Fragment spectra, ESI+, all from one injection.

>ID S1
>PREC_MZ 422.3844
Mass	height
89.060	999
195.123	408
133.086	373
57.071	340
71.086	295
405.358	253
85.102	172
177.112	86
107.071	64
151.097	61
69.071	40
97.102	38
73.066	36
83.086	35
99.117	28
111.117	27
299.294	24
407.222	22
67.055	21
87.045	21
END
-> [M+NH4]+ of C23H48O5; probably 2-[2-[2-(2-pentadecoxyethoxy)ethoxy]ethoxy]ethanol, CCCCCCCCCCCCCCCOCCOCCOCCOCCO or a near isomer. Class: Organooxygen compounds. Collision energy 27.5.
Peak formulas, by exact mass: 405.358 C23H49O5+; 195.123 C8H19O5+; 151.097 C6H15O4+; 107.071 C4H11O3+; 85.102 C6H13+; 71.086 C5H11+; 69.071 C5H9+; 57.071 C4H9+
Possible structures for C23H48O5 [M+NH4]+ (probability): 70% 2-[2-[2-(2-pentadecoxyethoxy)ethoxy]ethoxy]ethanol, CCCCCCCCCCCCCCCOCCOCCOCCOCCO; 30% something else

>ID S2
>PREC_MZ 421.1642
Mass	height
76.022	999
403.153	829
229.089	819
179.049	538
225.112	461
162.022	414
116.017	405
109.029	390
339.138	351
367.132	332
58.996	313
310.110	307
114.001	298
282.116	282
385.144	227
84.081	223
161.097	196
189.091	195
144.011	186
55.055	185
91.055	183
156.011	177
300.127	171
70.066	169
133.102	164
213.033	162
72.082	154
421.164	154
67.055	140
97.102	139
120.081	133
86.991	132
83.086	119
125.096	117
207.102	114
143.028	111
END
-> Precursor loses 2 H2O to 385.144. Ranked ion formulas (unconfirmed): C17H29N2O8S+ (score 0.77, explains 87%). If right, neutral C17H28N2O8S, [M+H]+. Under C17H29N2O8S+: fragment formulas: 403.153 C17H27N2O7S+, 385.144 C17H25N2O6S+, 339.138 C16H23N2O4S+, 300.127 C14H22NO4S+, 282.116 C14H20NO3S+, 229.089 C11H17O3S+, 225.112 C12H17O4+, 207.102 C12H15O3+, 189.091 C12H13O2+, 162.022 C5H8NO3S+, 161.097 C11H13O+, 156.011 C6H6NO2S+, 144.011 C5H6NO2S+, 143.028 C5H7N2OS+, 133.102 C10H13+, 125.096 C8H13O+, 120.081 C8H10N+, 116.017 C4H6NOS+, 114.001 C4H4NOS+, 109.029 C6H5O2+, 97.102 C7H13+, 91.055 C7H7+, 86.991 C3H3OS+, 84.081 C5H10N+, 83.086 C6H11+, 76.022 C2H6NS+, 72.082 C4H10N+, 70.066 C4H8N+, 67.055 C5H7+, 58.996 C2H3S+, 55.055 C4H7+. Collision energy 27.5.

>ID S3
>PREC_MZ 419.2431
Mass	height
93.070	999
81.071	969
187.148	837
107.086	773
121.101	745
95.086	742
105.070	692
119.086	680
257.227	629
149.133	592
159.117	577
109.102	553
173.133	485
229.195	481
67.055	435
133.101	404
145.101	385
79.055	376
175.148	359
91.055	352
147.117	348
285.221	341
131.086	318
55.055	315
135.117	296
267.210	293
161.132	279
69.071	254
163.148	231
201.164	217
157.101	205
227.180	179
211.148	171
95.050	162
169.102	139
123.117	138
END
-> Best ion formula, uncertain: C24H35O6+. Class: Prenol lipids. Collision energy 27.5.
Peak formulas, by exact mass: 257.227 C19H29+; 229.195 C17H25+; 227.180 C17H23+; 211.148 C16H19+; 201.164 C15H21+; 187.148 C14H19+; 175.148 C13H19+; 173.133 C13H17+; 169.102 C13H13+; 163.148 C12H19+; 161.132 C12H17+; 159.117 C12H15+; 157.101 C12H13+; 149.133 C11H17+; 147.117 C11H15+; 145.101 C11H13+; 135.117 C10H15+; 133.101 C10H13+; 131.086 C10H11+; 123.117 C9H15+; 121.101 C9H13+; 119.086 C9H11+; 109.102 C8H13+; 107.086 C8H11+; 105.070 C8H9+; 95.086 C7H11+; 95.050 C6H7O+; 93.070 C7H9+; 91.055 C7H7+; 81.071 C6H9+; 79.055 C6H7+; 69.071 C5H9+; 67.055 C5H7+; 55.055 C4H7+

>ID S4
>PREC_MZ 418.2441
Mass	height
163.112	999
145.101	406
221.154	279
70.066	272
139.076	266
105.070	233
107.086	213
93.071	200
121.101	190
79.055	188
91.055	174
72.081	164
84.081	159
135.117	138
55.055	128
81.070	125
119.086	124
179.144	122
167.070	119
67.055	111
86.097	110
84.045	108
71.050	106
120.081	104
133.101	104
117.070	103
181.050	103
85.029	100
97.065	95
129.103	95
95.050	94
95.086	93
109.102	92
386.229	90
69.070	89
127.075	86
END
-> Best ion formula, uncertain: C20H36NO8+. Collision energy 27.5.
Peak formulas, by exact mass: 221.154 C14H21O2+; 181.050 C9H9O4+; 179.144 C12H19O+; 167.070 C9H11O3+; 163.112 C11H15O+; 145.101 C11H13+; 139.076 C8H11O2+; 135.117 C10H15+; 133.101 C10H13+; 127.075 C7H11O2+; 121.101 C9H13+; 119.086 C9H11+; 117.070 C9H9+; 109.102 C8H13+; 107.086 C8H11+; 105.070 C8H9+; 97.065 C6H9O+; 95.086 C7H11+; 95.050 C6H7O+; 93.071 C7H9+; 91.055 C7H7+; 85.029 C4H5O2+; 81.070 C6H9+; 79.055 C6H7+; 71.050 C4H7O+; 69.070 C5H9+; 67.055 C5H7+; 55.055 C4H7+

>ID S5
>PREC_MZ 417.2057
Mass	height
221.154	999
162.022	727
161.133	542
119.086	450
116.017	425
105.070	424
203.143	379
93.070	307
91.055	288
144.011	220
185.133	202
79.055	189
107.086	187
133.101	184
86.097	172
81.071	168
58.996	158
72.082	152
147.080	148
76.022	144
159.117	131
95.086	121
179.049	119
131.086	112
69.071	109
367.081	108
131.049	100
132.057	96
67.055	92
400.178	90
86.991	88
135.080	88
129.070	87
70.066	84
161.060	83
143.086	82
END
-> Ranked ion formulas (unconfirmed): C19H33N2O6S+ (score 0.84, explains 89%). If right, neutral C19H32N2O6S, [M+H]+. Under C19H33N2O6S+: peaks explained: 221.154 C14H21O2+, 203.143 C14H19O+, 185.133 C14H17+, 179.049 C5H11N2O3S+, 162.022 C5H8NO3S+, 161.133 C12H17+, 161.060 C10H9O2+, 159.117 C12H15+, 147.080 C10H11O+, 144.011 C5H6NO2S+, 143.086 C11H11+, 135.080 C9H11O+, 133.101 C10H13+, 131.086 C10H11+, 131.049 C9H7O+, 129.070 C10H9+, 119.086 C9H11+, 116.017 C4H6NOS+, 107.086 C8H11+, 105.070 C8H9+, 95.086 C7H11+, 93.070 C7H9+, 91.055 C7H7+, 86.991 C3H3OS+, 86.097 C5H12N+, 81.071 C6H9+, 79.055 C6H7+, 76.022 C2H6NS+, 72.082 C4H10N+, 70.066 C4H8N+, 69.071 C5H9+, 67.055 C5H7+, 58.996 C2H3S+. Collision energy 27.5.

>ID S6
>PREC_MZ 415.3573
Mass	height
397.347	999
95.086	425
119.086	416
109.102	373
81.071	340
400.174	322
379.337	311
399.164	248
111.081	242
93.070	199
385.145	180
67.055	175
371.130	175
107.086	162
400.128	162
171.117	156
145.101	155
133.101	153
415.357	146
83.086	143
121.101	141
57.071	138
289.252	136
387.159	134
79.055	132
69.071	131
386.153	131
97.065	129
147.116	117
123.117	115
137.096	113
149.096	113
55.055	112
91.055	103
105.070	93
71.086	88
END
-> Ion C28H47O2+, likely [M+H]+ of C28H46O2; structure open. Collision energy 27.5.
Peak formulas, by exact mass: 415.357 C28H47O2+ (precursor); 397.347 C28H45O+; 379.337 C28H43+; 171.117 C13H15+; 149.096 C10H13O+; 147.116 C11H15+; 145.101 C11H13+; 137.096 C9H13O+; 133.101 C10H13+; 123.117 C9H15+; 121.101 C9H13+; 119.086 C9H11+; 111.081 C7H11O+; 109.102 C8H13+; 107.086 C8H11+; 105.070 C8H9+; 97.065 C6H9O+; 95.086 C7H11+; 93.070 C7H9+; 91.055 C7H7+; 83.086 C6H11+; 81.071 C6H9+; 79.055 C6H7+; 71.086 C5H11+; 69.071 C5H9+; 67.055 C5H7+; 57.071 C4H9+; 55.055 C4H7+

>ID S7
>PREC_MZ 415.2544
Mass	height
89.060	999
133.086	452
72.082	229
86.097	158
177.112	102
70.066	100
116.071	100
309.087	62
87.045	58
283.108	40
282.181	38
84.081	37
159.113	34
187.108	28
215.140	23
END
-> Small ions: 133.086 C6H13O3+, 116.071 C5H10NO2+, 89.060 C4H9O2+, 87.045 C4H7O2+, 86.097 C5H12N+. Collision energy 27.5.

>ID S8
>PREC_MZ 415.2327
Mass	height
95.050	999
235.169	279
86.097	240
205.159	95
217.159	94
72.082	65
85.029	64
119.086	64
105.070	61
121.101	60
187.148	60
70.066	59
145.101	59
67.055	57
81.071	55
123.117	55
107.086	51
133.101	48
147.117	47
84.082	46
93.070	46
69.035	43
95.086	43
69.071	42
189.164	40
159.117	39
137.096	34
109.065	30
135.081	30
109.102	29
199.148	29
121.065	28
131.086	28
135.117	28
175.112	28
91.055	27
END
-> Precursor loses C6H12O6 to 235.169. Small ions: 145.101 C11H13+, 123.117 C9H15+, 121.101 C9H13+, 119.086 C9H11+, 107.086 C8H11+, 105.070 C8H9+, 95.050 C6H7O+, 86.097 C5H12N+, 81.071 C6H9+. Collision energy 27.5.

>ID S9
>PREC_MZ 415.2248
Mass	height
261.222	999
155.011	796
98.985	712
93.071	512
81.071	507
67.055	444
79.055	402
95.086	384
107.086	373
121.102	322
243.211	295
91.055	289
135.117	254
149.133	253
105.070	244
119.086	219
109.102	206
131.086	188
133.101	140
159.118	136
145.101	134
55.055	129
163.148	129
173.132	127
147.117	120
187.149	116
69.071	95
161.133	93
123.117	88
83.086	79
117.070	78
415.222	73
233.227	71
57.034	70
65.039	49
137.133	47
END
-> Ranked ion formulas (unconfirmed): C21H36O6P+ (score 0.68, explains 89%); C26H32NaO3+ (score 0.08, explains 89%). If right, neutral C21H35O6P, [M+H]+. Under C21H36O6P+: fragments: 261.222 C18H29O+, 243.211 C18H27+, 233.227 C17H29+, 187.149 C14H19+, 173.132 C13H17+, 163.148 C12H19+, 161.133 C12H17+, 159.118 C12H15+, 155.011 C3H8O5P+, 149.133 C11H17+, 147.117 C11H15+, 145.101 C11H13+, 137.133 C10H17+, 135.117 C10H15+, 133.101 C10H13+, 131.086 C10H11+, 123.117 C9H15+, 121.102 C9H13+, 119.086 C9H11+, 117.070 C9H9+, 109.102 C8H13+, 107.086 C8H11+, 105.070 C8H9+, 98.985 H4O4P+, 95.086 C7H11+, 93.071 C7H9+, 91.055 C7H7+, 83.086 C6H11+, 81.071 C6H9+, 79.055 C6H7+, 69.071 C5H9+, 67.055 C5H7+, 65.039 C5H5+, 57.034 C3H5O+, 55.055 C4H7+. Collision energy 27.5.

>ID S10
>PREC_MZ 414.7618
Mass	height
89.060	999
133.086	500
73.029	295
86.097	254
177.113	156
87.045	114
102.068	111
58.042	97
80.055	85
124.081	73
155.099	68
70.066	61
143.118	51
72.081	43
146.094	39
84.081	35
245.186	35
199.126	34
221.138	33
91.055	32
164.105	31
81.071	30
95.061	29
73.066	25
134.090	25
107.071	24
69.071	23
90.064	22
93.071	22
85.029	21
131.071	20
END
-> Small ions: 143.118 C7H15N2O+, 133.086 C6H13O3+, 89.060 C4H9O2+, 87.045 C4H7O2+, 86.097 C5H12N+. Collision energy 27.5.

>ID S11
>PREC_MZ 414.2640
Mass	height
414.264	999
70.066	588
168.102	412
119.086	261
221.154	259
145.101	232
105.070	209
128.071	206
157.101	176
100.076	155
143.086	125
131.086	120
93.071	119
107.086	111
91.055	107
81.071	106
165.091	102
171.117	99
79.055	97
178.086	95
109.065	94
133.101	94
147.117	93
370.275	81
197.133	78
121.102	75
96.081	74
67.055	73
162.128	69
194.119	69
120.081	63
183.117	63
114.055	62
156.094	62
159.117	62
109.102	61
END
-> Ion C25H36NO4+, likely [M+H]+ of C25H35NO4; structure open. Collision energy 27.5.
Peak formulas, by exact mass: 414.264 C25H36NO4+ (precursor); 370.275 C24H36NO2+; 221.154 C14H21O2+; 197.133 C15H17+; 194.119 C11H16NO2+; 183.117 C14H15+; 178.086 C10H12NO2+; 171.117 C13H15+; 168.102 C9H14NO2+; 165.091 C10H13O2+; 162.128 C11H16N+; 159.117 C12H15+; 157.101 C12H13+; 156.094 C12H12+•; 147.117 C11H15+; 145.101 C11H13+; 143.086 C11H11+; 133.101 C10H13+; 131.086 C10H11+; 128.071 C6H10NO2+; 121.102 C9H13+; 120.081 C8H10N+; 119.086 C9H11+; 114.055 C5H8NO2+; 109.102 C8H13+; 109.065 C7H9O+; 107.086 C8H11+; 105.070 C8H9+; 100.076 C5H10NO+; 96.081 C6H10N+; 93.071 C7H9+; 91.055 C7H7+; 81.071 C6H9+; 79.055 C6H7+; 70.066 C4H8N+; 67.055 C5H7+

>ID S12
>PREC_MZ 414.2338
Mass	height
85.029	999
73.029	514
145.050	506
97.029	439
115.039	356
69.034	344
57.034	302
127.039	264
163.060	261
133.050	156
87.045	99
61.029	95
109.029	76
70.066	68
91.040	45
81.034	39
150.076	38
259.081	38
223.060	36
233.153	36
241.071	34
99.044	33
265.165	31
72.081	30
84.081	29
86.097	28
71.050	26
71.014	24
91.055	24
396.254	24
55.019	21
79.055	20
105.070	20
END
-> Tentatively hexyl 6-O-pentopyranosylhexopyranoside, CCCCCCOC1OC(COC2OCC(O)C(O)C2O)C(O)C(O)C1O or a related isomer (C17H32O10, [M+NH4]+). Collision energy 27.5.
Peak formulas, by exact mass: 163.060 C6H11O5+; 145.050 C6H9O4+; 133.050 C5H9O4+; 127.039 C6H7O3+; 115.039 C5H7O3+; 109.029 C6H5O2+; 97.029 C5H5O2+; 91.040 C3H7O3+; 87.045 C4H7O2+; 85.029 C4H5O2+; 73.029 C3H5O2+; 69.034 C4H5O+; 61.029 C2H5O2+; 57.034 C3H5O+
Possible structures for C17H32O10 [M+NH4]+ (probability): 61% hexyl 6-O-pentopyranosylhexopyranoside, CCCCCCOC1OC(COC2OCC(O)C(O)C2O)C(O)C(O)C1O; 3% 1-Hexanol arabinosylglucoside, CCCCCCOC1OC(COC2OC(CO)C(O)C2O)C(O)C(O)C1O; 36% something else

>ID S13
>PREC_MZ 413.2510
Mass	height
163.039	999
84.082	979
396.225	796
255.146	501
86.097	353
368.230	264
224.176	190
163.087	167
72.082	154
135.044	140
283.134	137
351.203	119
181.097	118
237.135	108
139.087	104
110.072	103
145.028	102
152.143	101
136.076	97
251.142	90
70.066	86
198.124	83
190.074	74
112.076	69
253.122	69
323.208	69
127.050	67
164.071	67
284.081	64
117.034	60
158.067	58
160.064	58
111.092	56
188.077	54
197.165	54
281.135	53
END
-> Best ion formula, uncertain: C18H33N6O5+. Collision energy 27.5.
Peak formulas, by exact mass: 396.225 C18H30N5O5+; 368.230 C17H30N5O4+; 351.203 C17H27N4O4+; 323.208 C16H27N4O3+; 255.146 C11H19N4O3+; 237.135 C11H17N4O2+; 224.176 C12H22N3O+; 198.124 C9H16N3O2+; 197.165 C11H21N2O+; 181.097 C9H13N2O2+; 164.071 C9H10NO2+; 163.087 C9H11N2O+; 163.039 C9H7O3+; 152.143 C10H18N+; 145.028 C9H5O2+; 139.087 C7H11N2O+; 136.076 C8H10NO+; 135.044 C8H7O2+; 127.050 C5H7N2O2+; 117.034 C8H5O+; 112.076 C6H10NO+; 111.092 C6H11N2+; 110.072 C5H8N3+; 86.097 C5H12N+; 84.082 C5H10N+; 72.082 C4H10N+; 70.066 C4H8N+

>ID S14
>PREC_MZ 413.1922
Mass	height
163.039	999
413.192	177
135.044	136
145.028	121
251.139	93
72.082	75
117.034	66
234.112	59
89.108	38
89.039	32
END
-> Tentatively N-caffeoylputrescine glycoside, NCCCCNC(=O)C=Cc1ccc(O)c(OC2OC(CO)C(O)C(O)C2O)c1 or a related isomer (C19H28N2O8, [M+H]+). Class: Organooxygen compounds. Collision energy 27.5.
Peak formulas, by exact mass: 413.192 C19H29N2O8+ (precursor); 251.139 C13H19N2O3+; 234.112 C13H16NO3+; 163.039 C9H7O3+; 145.028 C9H5O2+; 135.044 C8H7O2+; 117.034 C8H5O+; 72.082 C4H10N+
Possible structures for C19H28N2O8 [M+H]+ (probability): 56% N-caffeoylputrescine glycoside, NCCCCNC(=O)C=Cc1ccc(O)c(OC2OC(CO)C(O)C(O)C2O)c1; 5% NCCCCNC(=O)C=Cc1ccc(OC2OC(CO)C(O)C(O)C2O)c(O)c1 (in silico); 39% something else

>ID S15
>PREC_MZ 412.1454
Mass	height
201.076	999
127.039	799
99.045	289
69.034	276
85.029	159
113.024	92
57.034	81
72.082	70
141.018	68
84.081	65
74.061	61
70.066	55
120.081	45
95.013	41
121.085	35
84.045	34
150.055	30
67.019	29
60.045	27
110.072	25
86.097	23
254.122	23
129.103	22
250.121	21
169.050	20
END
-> Best ion formula, uncertain: C15H26NO12+. Collision energy 27.5.
Peak formulas, by exact mass: 201.076 C9H13O5+; 141.018 C6H5O4+; 127.039 C6H7O3+; 120.081 C8H10N+; 113.024 C5H5O3+; 99.045 C5H7O2+; 95.013 C5H3O2+; 85.029 C4H5O2+; 84.081 C5H10N+; 74.061 C3H8NO+; 72.082 C4H10N+; 70.066 C4H8N+; 69.034 C4H5O+; 57.034 C3H5O+

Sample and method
Source given for the study: Lycium chinense
Instrument: Q Exactive
Data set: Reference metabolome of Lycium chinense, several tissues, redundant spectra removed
